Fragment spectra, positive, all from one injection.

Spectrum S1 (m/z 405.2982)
peak 405.2987 10000 C25H41O4+ precursor
peak 313.2514 9092
peak 95.0848 6157 C7H11+
peak 81.0692 5928 C6H9+
peak 67.0537 4475 C5H7+
peak 131.0847 3679 C10H11+
peak 145.1003 3662 C11H13+
peak 109.1003 3518 C8H13+
peak 133.1004 3501 C10H13+
peak 119.0847 3230 C9H11+
peak 173.1315 3228 C13H17+
peak 159.1159 3003 C12H15+
peak 93.0691 2949 C7H9+
peak 121.1003 2849 C9H13+
peak 187.1471 2737 C14H19+
peak 201.1627 2717 C15H21+
peak 147.1159 2649 C11H15+
peak 105.0691 2573 C8H9+
peak 135.1160 2559 C10H15+
peak 107.0847 2546 C8H11+
peak 161.1313 2539 C12H17+
peak 175.1471 2433 C13H19+
Best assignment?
Composition C25H41O4+; not identified further. Likely class: Glycerolipids. tR 13.5 min.

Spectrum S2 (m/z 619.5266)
peak 95.0845 10000 C7H11+
peak 81.0690 9173 C6H9+
peak 69.0691 6130 C5H9+
peak 67.0535 5936 C5H7+
peak 83.0846 5807 C6H11+
peak 109.1000 5782 C8H13+
peak 97.1002 3902 C7H13+
peak 55.0537 3835 C4H7+
peak 121.1000 3508 C9H13+
peak 57.0693 2966 C4H9+
peak 135.1156 2649 C10H15+
peak 527.4785 2428 C36H63O2+ (loss of C3H8O3)
peak 123.1157 2361 C9H15+
peak 104.1059 2300
peak 93.0690 2239 C7H9+
peak 107.0845 2174 C8H11+
peak 71.0847 2095 C5H11+
peak 147.1155 1798 C11H15+
peak 119.0845 1784 C9H11+
peak 137.1310 1697 C10H17+
peak 133.1000 1667 C10H13+
peak 601.5147 1625 C39H69O4+ (loss of H2O)
What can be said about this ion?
Ion C39H71O5+, likely [M+H]+ of C39H70O5; structure open. tR 13.5 min.

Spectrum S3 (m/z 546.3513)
peak 146.9807 10000 C2H5NaO4P+
peak 341.3035 4321 C21H41O3+
peak 487.2770 3743 C23H45NaO7P+ (loss of C3H9N)
peak 86.0956 3293 C5H12N+
peak 546.3508 1422 C26H54NNaO7P+ precursor
peak 57.0694 1116 C4H9+
peak 71.0849 950 C5H11+
peak 85.1004 664 C6H13+
peak 104.1061 538 C5H14NO+
peak 95.0847 517 C7H11+
peak 184.0722 471
peak 81.0691 320
peak 109.1003 310
peak 97.1003 307
peak 57.0330 298
peak 83.0848 288
peak 285.2775 245
peak 71.0723 225
peak 69.0692 189
peak 67.0536 164
peak 123.1159 159
peak 262.2515 155
What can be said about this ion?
Ion C26H54NNaO7P+, likely [M+Na]+ of C26H54NO7P; structure open. Likely class: Glycerophospholipids. tR 13.5 min.

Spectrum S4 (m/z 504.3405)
peak 445.2672 10000 C21H43NaO6P+ (loss of C3H9N)
peak 104.1061 9819 C5H14NO+
peak 86.0956 4021 C5H12N+
peak 504.3413 2908 C24H52NNaO6P+ precursor
peak 146.9807 981 C2H5NaO4P+
peak 163.0144 535
peak 124.9989 374
peak 71.0722 252
peak 184.0723 191
peak 167.0542 182
peak 60.0803 181
peak 401.2415 169
peak 95.0847 168
peak 341.3028 163
peak 120.9651 162
peak 299.0601 161
peak 300.0611 147
peak 181.0247 136
peak 69.0692 130
peak 57.0694 120
peak 91.0565 109
peak 71.0850 108
Best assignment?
A weak lead: LPC O-16:0, C24H52NO6P, [M+Na]+. tR 13.5 min.

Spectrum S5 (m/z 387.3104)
peak 57.0330 10000 C3H5O+
peak 57.0694 6978 C4H9+
peak 75.0434 6841 C3H7O2+
peak 95.0847 5435 C7H11+
peak 71.0849 5225 C5H11+
peak 81.0691 4126 C6H9+
peak 97.0639 3464 C6H9O+
peak 109.1003 2649 C8H13+
peak 67.0536 2605 C5H7+
peak 109.0640 2484 C7H9O+
peak 69.0693 2321 C5H9+
peak 110.0673 2275
peak 73.0461 2168
peak 285.0081 2028
peak 85.1003 1987 C6H13+
peak 98.0674 1897
peak 83.0847 1722 C6H11+
peak 91.0564 1716
peak 131.0692 1600 C6H11O3+
peak 355.0675 1565
peak 55.0538 1440 C4H7+
peak 79.0536 1399 C6H7+
Best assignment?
Best ion formula, uncertain: C22H43O5+. This scan alone may not settle the call. tR 13.5 min.

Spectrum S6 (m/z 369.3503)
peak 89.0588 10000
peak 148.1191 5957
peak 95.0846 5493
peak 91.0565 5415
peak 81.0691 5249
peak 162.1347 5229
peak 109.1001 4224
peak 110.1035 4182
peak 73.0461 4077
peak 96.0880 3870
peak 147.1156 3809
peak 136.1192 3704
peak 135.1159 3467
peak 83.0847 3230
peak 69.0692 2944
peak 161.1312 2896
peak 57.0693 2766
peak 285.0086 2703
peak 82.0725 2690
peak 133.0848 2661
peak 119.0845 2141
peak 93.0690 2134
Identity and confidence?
Composition C27H45+; not identified further. This scan alone may not settle the call. Much of the strong signal is not assigned to this ion. tR 13.5 min.

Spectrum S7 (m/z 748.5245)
peak 386.2757 10000
peak 387.2812 9771
peak 67.0536 9619 C5H7+
peak 91.0533 8696 C7H7+
peak 93.0689 8521 C7H9+
peak 79.0534 8008 C6H7+
peak 81.0690 7334 C6H9+
peak 95.0846 6855 C7H11+
peak 361.2721 5479 C23H37O3+
peak 385.2724 5371
peak 105.0689 5088 C8H9+
peak 119.0845 5088 C9H11+
peak 266.2828 4099 C18H36N+
peak 131.0844 4060 C10H11+
peak 107.0845 3718 C8H11+
peak 267.2862 3516
peak 184.0722 3491 C5H15NO4P+
peak 133.1000 3433 C10H13+
peak 364.2596 3342
peak 365.2631 3262
peak 117.0687 3147 C9H9+
peak 69.0692 2993 C5H9+
What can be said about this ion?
Best ion formula, uncertain: C43H75NO7P+. Likely class: Glycerophospholipids. tR 13.5 min.

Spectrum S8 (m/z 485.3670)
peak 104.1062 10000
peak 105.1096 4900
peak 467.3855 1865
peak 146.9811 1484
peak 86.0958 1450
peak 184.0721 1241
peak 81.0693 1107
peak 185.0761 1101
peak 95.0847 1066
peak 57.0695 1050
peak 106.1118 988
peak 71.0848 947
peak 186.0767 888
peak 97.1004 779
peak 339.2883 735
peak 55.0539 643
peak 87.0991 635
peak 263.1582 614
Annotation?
Fragments with one fitting formula: 104.1062 C5H14NO+, 97.1004 C7H13+, 95.0847 C7H11+, 86.0958 C5H12N+, 81.0693 C6H9+, 71.0848 C5H11+, 57.0695 C4H9+, 55.0539 C4H7+. Commonly read as 104.1062 (choline), though other structures fit. tR 13.5 min.

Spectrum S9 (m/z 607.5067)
peak 279.2670 10000 C19H35O+
peak 81.0691 9023 C6H9+
peak 67.0536 8804 C5H7+
peak 95.0846 8174 C7H11+
peak 93.0690 7246 C7H9+
peak 79.0534 7114 C6H7+
peak 69.0328 6616 C4H5O+
peak 69.0692 6323 C5H9+
peak 97.0639 5298 C6H9O+
peak 55.0537 4756 C4H7+
peak 83.0847 4546 C6H11+
peak 91.0534 4492 C7H7+
peak 121.1001 4443 C9H13+
peak 57.0693 4231 C4H9+
peak 107.0846 3960 C8H11+
peak 109.1002 3904 C8H13+
peak 97.1003 3203 C7H13+
peak 135.1158 2759 C10H15+
peak 71.0848 2681 C5H11+
peak 341.3040 2419
peak 105.0690 2322 C8H9+
peak 131.0845 2306 C10H11+
What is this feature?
Best ion formula, uncertain: C41H67O3+. tR 13.5 min.

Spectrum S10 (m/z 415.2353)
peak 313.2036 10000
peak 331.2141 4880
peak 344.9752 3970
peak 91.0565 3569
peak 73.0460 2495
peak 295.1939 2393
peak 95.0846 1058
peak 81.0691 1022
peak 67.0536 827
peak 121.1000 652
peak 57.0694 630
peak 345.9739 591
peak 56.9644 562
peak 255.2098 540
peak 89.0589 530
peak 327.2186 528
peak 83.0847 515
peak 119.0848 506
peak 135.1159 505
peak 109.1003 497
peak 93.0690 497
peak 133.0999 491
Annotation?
Fragments with one fitting formula: 135.1159 C10H15+, 121.1000 C9H13+, 119.0848 C9H11+, 95.0846 C7H11+, 89.0589 C4H9O2+, 83.0847 C6H11+, 81.0691 C6H9+, 67.0536 C5H7+, 57.0694 C4H9+. tR 13.5 min.

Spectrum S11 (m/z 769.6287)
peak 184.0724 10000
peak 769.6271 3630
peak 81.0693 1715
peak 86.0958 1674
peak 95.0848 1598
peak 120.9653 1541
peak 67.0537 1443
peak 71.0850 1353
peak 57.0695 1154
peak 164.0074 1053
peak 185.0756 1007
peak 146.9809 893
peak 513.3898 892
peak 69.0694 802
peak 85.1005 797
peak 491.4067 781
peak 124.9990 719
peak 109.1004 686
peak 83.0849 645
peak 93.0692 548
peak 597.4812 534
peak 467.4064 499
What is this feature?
Fragments with one fitting formula: 109.1004 C8H13+, 95.0848 C7H11+, 93.0692 C7H9+, 86.0958 C5H12N+, 85.1005 C6H13+, 83.0849 C6H11+, 81.0693 C6H9+, 71.0850 C5H11+, 69.0694 C5H9+, 67.0537 C5H7+, 57.0695 C4H9+. tR 13.5 min.

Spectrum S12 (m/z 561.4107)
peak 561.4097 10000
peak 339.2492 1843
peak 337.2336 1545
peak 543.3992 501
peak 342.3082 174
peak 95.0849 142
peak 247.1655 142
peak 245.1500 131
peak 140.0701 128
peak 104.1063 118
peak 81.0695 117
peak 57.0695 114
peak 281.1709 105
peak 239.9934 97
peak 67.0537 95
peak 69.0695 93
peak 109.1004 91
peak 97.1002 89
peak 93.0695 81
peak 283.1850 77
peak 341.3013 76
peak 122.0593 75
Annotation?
Neutral losses: H2O to 543.3992. Fragments with one fitting formula: 140.0701 C7H10NO2+, 104.1063 C5H14NO+, 95.0849 C7H11+, 81.0695 C6H9+, 69.0695 C5H9+, 67.0537 C5H7+, 57.0695 C4H9+. tR 13.5 min.

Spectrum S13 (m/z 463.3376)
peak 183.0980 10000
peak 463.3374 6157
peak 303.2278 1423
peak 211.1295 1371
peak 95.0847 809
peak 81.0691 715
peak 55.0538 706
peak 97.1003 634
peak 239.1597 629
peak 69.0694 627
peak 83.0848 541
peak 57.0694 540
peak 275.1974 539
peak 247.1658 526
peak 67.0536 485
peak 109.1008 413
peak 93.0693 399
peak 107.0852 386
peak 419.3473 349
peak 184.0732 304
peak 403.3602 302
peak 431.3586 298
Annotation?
Fragments with one fitting formula: 97.1003 C7H13+, 95.0847 C7H11+, 83.0848 C6H11+, 81.0691 C6H9+, 69.0694 C5H9+, 57.0694 C4H9+, 55.0538 C4H7+. tR 13.5 min.

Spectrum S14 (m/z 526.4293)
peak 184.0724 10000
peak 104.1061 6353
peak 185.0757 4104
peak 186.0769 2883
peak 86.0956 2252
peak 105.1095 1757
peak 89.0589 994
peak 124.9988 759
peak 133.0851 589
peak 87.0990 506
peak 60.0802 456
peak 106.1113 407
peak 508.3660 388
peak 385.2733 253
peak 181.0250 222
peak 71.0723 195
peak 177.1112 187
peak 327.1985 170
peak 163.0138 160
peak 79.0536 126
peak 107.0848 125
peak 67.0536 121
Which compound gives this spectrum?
Fragments with one fitting formula: 133.0851 C6H13O3+, 104.1061 C5H14NO+, 89.0589 C4H9O2+, 86.0956 C5H12N+. Commonly read as 104.1061 (choline), though other structures fit. tR 13.5 min.

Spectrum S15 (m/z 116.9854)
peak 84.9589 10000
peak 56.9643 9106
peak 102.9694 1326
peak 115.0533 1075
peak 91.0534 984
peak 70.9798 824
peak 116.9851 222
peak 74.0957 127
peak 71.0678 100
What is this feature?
Reads as inorganic or metal-containing ion. tR 13.5 min.

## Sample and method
Source: Homo sapiens
Instrument: Orbitrap Fusion Lumos
Sample: group: suite 2 material A; extract: cold ethanol protein precipitation; material: plasma (NIST RM 8231 suite); method: C18 HSS T3, positive mode
Project: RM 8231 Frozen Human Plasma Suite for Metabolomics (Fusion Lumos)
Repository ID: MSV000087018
